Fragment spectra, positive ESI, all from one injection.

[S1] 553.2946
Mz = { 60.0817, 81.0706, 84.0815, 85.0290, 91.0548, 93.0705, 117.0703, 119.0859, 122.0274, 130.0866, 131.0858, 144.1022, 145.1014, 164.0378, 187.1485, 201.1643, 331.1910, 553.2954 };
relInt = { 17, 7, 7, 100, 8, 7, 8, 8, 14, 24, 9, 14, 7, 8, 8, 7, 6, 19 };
Tentative formulas, best first: C28H45N2O7S+ (100% of fragment height). Small ions: 145.1014 C11H13+, 131.0858 C10H11+, 119.0859 C9H11+, 117.0703 C9H9+, 93.0705 C7H9+, 91.0548 C7H7+, 85.0290 C4H5O2+, 84.0815 C5H10N+, 81.0706 C6H9+, 60.0817 C3H10N+. RT 11.7 min.

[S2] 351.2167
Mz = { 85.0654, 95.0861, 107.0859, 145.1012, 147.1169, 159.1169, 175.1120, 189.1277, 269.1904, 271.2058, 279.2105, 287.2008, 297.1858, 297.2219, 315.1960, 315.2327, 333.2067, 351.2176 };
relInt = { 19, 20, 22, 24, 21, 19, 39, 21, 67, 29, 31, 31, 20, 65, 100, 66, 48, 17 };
ann = ["C5H9O+", "C7H11+", "C8H11+", "C11H13+", "C11H15+", "C12H15+", "C12H15O+", "C13H17O+", "C19H25O+ loss of CH6O4", "C19H27O+ loss of CH4O4", "", "C19H27O2+ loss of CH2O2 + H2O", "C20H25O2+ loss of 3 H2O", "", "C20H27O3+ loss of 2 H2O", "", "C20H29O4+ loss of H2O", "precursor"]
Ion C20H31O5+, likely [M+H]+ of C20H30O5; structure open. (p = 0.79). RT 11.7 min.

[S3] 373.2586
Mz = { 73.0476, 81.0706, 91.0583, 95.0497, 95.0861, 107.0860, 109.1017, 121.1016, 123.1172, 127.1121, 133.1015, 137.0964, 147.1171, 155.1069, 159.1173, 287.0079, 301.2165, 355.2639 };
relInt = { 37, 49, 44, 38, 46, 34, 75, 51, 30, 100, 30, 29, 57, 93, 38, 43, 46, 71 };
Small ions: 159.1173 C12H15+, 147.1171 C11H15+, 133.1015 C10H13+, 123.1172 C9H15+, 121.1016 C9H13+, 109.1017 C8H13+, 107.0860 C8H11+, 95.0861 C7H11+, 95.0497 C6H7O+, 81.0706 C6H9+. RT 11.7 min.

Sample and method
Species: Mus musculus
Mass spectrometer: Q-Exactive
Study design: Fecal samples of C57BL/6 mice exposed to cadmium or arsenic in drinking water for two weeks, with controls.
Time: 2 weeks exposure
Method: nanoLC Q-Exactive positive DDA
Medium: drinking water
Material: feces
Strain: C57BL/6
Data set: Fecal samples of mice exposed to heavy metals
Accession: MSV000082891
